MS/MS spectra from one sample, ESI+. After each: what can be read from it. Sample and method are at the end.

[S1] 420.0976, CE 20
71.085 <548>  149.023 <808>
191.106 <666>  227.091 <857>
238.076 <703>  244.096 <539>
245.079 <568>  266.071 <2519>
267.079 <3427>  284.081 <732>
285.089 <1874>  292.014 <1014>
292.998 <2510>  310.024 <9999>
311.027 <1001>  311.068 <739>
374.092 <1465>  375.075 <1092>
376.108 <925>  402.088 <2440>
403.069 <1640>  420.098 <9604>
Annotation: Losses from the precursor: H2O to 402.088, CH2O2 to 374.092. No formula scored well. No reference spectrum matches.

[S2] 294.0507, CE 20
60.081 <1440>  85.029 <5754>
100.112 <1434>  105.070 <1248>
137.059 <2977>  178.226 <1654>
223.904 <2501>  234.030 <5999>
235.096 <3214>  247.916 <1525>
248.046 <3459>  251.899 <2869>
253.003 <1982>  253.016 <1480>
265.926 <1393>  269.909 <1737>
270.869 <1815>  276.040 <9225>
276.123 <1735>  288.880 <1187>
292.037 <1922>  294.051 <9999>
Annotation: Losses from the precursor: H2O to 276.040, CH2O2 to 248.046, C2H4O2 to 234.030. Fragments with one fitting formula: 105.070 C8H9+, 85.029 C4H5O2+, 60.081 C3H10N+. Possible markers: 85.029 (the acylcarnitine marker). Ranked ion formulas (unconfirmed): C11H14NNaO5P+ 0.33. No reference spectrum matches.

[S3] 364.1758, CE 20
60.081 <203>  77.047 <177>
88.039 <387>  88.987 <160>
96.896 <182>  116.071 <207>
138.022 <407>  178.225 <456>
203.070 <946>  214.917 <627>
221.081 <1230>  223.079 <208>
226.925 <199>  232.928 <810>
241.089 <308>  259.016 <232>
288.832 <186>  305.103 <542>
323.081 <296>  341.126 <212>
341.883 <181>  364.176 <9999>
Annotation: Tentative composition C19H26NO6+.

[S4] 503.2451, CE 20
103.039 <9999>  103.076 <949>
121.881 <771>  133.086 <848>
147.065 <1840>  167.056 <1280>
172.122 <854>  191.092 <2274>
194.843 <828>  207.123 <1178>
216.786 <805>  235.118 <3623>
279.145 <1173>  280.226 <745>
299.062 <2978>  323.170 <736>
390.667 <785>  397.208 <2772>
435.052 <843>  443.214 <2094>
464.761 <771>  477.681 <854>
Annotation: Fragments with one fitting formula: 147.065 C6H11O4+, 133.086 C6H13O3+, 103.076 C5H11O2+, 103.039 C4H7O3+. No formula scored well. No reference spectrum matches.

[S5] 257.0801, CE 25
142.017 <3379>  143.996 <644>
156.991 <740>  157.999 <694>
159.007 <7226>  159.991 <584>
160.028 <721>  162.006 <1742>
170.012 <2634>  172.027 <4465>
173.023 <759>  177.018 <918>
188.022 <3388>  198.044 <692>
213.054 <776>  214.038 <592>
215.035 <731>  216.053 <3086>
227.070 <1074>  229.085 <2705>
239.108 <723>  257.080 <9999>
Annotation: Losses from the precursor: CO to 229.085, CH2O to 227.070. Ranked ion formulas (unconfirmed): C10H14ClN4O2+ 0.43. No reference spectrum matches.

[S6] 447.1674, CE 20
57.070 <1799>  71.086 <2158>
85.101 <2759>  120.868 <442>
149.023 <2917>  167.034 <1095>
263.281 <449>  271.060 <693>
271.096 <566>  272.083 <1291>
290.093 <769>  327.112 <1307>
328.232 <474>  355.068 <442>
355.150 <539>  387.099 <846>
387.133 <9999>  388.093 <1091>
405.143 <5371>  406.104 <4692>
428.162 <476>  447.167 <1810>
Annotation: Fragments with one fitting formula: 85.101 C6H13+, 71.086 C5H11+, 57.070 C4H9+. No formula scored well. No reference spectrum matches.

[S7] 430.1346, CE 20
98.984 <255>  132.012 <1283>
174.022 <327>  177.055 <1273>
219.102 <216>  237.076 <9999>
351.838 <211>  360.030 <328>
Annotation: C18H24NO11+; most likely C18H20O11 as [M+NH4]+. No structure assigned. A better scan would help confirm this. Estimated probability 0.88.
Peaks:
- 237.076: C12H13O5+ (C6H11NO6 lost)
- 177.055: C10H9O3+

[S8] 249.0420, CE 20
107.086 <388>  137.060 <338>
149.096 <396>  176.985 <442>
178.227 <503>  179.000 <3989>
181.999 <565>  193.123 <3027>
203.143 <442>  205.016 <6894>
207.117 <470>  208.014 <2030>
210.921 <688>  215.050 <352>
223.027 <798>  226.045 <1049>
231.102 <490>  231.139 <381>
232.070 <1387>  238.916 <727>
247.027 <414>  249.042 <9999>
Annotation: Fragments with one fitting formula: 107.086 C8H11+. No formula scored well. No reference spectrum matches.

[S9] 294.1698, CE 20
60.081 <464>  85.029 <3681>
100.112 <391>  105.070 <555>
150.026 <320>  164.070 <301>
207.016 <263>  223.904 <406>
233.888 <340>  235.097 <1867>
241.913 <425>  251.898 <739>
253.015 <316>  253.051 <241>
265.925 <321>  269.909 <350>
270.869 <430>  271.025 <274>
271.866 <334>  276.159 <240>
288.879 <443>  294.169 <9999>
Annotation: Tentative composition C16H24NO4+. Estimated probability 0.59.
Peaks:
- 294.169: C16H24NO4+ (precursor)
- 276.159: C16H22NO3+ (H2O lost)
- 235.097: C13H15O4+ (C3H9N lost)
- 164.070: C9H10NO2+ (C7H14O2 lost)
- 105.070: C8H9+ (C8H15NO4 lost)
- 100.112: C6H14N+ (C10H10O4 lost)
- 85.029: C4H5O2+
- 60.081: C3H10N+

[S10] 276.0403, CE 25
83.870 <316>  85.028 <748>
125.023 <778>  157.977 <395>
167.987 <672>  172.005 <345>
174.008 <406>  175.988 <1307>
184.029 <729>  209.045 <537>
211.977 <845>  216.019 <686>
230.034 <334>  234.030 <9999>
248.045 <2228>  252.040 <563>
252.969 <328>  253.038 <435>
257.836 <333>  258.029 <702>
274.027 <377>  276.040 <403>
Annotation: Losses from the precursor: CO to 248.045, C2H2O to 234.030. Fragments with one fitting formula: 85.028 C4H5O2+. Ranked ion formulas (unconfirmed): C6H16NO7P2+ 0.49. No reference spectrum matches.

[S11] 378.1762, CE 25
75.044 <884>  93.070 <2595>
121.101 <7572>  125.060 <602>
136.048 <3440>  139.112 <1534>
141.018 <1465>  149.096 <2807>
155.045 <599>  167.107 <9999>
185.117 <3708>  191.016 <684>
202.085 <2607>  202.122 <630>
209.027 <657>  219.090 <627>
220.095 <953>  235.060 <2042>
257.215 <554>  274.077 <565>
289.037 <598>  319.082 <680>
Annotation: C16H28NO9+; most likely C16H24O9 as [M+NH4]+. No structure assigned. Estimated probability 0.80.
Peaks:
- 202.122: C13H16NO+ (C3H12O8 lost)
- 185.117: C10H17O3+ (C6H11NO6 lost)
- 167.107: C10H15O2+
- 149.096: C10H13O+
- 141.018: C6H5O4+
- 139.112: C9H15O+
- 125.060: C7H9O2+
- 121.101: C9H13+
- 93.070: C7H9+
- 75.044: C3H7O2+

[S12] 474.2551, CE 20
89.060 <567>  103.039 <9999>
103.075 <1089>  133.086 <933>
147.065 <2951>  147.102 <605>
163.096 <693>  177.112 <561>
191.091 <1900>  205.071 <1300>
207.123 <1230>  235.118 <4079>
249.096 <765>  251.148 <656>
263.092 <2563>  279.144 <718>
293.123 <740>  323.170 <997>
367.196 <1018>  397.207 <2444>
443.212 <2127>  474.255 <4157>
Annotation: Tentative composition C19H40NO12+. Estimated probability 0.58.
Peaks:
- 474.255: C19H40NO12+ (precursor)
- 443.212: C18H35O12+ (CH5N lost)
- 397.207: C17H33O10+ (C2H7NO2 lost)
- 367.196: C16H31O9+ (C3H9NO3 lost)
- 323.170: C14H27O8+ (C5H13NO4 lost)
- 279.144: C12H23O7+ (C7H17NO5 lost)
- 251.148: C11H23O6+
- 249.096: C10H17O7+
- 235.118: C10H19O6+
- 207.123: C9H19O5+
- 205.071: C8H13O6+
- 191.091: C8H15O5+
- 177.112: C8H17O4+
- 163.096: C7H15O4+
- 147.102: C7H15O3+
- 147.065: C6H11O4+
- 133.086: C6H13O3+
- 103.075: C5H11O2+
- 103.039: C4H7O3+
- 89.060: C4H9O2+

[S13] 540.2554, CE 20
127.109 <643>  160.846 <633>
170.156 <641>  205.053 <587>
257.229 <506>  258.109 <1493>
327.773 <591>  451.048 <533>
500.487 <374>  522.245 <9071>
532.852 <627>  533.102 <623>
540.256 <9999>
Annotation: Losses from the precursor: H2O to 522.245. Ranked ion formulas (unconfirmed): C25H38N3O10+ 0.57. The first would be C25H37N3O10 as [M+H]+. Assuming C25H38N3O10+: main product ions: 522.245 C25H36N3O9+, 258.109 C10H16N3O5+. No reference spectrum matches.

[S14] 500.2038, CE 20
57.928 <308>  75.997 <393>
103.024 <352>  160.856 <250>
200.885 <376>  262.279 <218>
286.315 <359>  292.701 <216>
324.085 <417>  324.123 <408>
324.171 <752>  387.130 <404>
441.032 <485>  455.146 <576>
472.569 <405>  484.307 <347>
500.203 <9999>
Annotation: The ion is C25H30N3O8+. A better scan would help confirm this.

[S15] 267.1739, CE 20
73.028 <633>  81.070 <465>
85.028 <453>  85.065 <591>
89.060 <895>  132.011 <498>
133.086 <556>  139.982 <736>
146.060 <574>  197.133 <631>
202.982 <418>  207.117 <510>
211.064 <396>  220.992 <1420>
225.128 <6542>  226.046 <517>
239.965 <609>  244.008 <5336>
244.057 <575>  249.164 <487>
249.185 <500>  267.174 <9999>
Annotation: Losses from the precursor: C3H6 to 225.128. Fragments with one fitting formula: 133.086 C6H13O3+, 89.060 C4H9O2+, 85.065 C5H9O+, 81.070 C6H9+. No formula scored well. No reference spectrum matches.

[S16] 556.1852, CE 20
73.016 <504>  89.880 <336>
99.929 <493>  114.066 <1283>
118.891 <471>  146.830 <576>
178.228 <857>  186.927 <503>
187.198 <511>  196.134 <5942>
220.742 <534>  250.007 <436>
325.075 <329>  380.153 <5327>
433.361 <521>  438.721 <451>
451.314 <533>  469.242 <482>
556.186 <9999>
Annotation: Losses from the precursor: C6H8O6 to 380.153. Fragments with one fitting formula: 114.066 C4H8N3O+. No formula scored well. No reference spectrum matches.

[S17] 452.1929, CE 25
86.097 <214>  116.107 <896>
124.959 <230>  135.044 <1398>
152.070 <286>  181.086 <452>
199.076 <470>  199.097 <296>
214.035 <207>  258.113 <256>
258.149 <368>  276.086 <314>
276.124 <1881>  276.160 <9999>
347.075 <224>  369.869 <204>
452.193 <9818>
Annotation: Tentatively CC(C)NCC(O)COc1ccc(OC2OC(C(=O)O)C(O)C(O)C2O)c2ccccc12 or a related isomer (C22H29NO9, [M+H]+). Likely class: Organooxygen compounds. Estimated probability 0.52.
Peaks:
- 452.193: C22H30NO9+ (precursor)
- 276.160: C16H22NO3+ (C6H8O6 lost)
- 276.124: C15H18NO4+ (C7H12O5 lost)
- 199.076: C13H11O2+
- 181.086: C10H13O3+
- 135.044: C8H7O2+
- 116.107: C6H14NO+
Structure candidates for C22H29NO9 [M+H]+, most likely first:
- CC(C)NCC(O)COc1ccc(OC2OC(C(=O)O)C(O)C(O)C2O)c2ccccc12 0.52
- CC(C)NCC(COc1ccc(O)c2ccccc12)OC1OC(C(=O)O)C(O)C(O)C1O 0.11
- none of these 0.37

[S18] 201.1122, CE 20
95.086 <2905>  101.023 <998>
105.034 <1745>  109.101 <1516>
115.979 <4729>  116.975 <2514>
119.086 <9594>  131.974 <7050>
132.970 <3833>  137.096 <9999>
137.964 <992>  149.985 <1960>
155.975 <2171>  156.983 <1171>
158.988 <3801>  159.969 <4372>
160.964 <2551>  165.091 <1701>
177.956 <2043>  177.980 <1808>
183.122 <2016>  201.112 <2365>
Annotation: C10H17O4+; most likely C10H16O4 as [M+H]+. No structure assigned.

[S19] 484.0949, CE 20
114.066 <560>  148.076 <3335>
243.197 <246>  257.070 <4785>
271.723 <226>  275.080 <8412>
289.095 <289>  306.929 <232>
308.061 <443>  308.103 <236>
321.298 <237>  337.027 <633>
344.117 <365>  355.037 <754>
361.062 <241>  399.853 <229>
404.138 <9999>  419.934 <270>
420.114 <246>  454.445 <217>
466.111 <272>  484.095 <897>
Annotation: Losses from the precursor: SO3 to 404.138. Fragments with one fitting formula: 114.066 C4H8N3O+. No formula scored well. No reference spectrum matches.

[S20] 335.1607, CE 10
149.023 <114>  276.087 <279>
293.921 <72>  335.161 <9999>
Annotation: C17H23N2O5+; most likely C17H22N2O5 as [M+H]+. No structure assigned. Estimated probability 0.84.
Peaks:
- 335.161: C17H23N2O5+ (precursor)
- 276.087: C14H14NO5+ (C3H9N lost)
- 149.023: C8H5O3+ (C9H18N2O2 lost)

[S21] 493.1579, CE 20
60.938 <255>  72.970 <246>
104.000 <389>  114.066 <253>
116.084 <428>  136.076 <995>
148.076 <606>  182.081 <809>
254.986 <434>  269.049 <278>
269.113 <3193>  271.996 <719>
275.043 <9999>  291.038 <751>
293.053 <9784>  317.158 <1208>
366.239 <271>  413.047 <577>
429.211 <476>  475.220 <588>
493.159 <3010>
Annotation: Fragments with one fitting formula: 136.076 C8H10NO+. Ranked ion formulas (unconfirmed): C22H29N4O5S2+ 0.19. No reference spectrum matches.

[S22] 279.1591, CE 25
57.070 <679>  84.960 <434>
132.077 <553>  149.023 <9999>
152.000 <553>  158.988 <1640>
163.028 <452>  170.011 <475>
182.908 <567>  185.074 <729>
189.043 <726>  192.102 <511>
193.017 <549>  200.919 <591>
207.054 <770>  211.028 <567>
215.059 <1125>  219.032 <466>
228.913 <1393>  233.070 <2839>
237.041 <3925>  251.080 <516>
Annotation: Tentative composition C16H23O4+.

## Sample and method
Organism listed for the study: Homo sapiens
Data set: Recurrent unidentified spectra of human urine (consensus spectra)
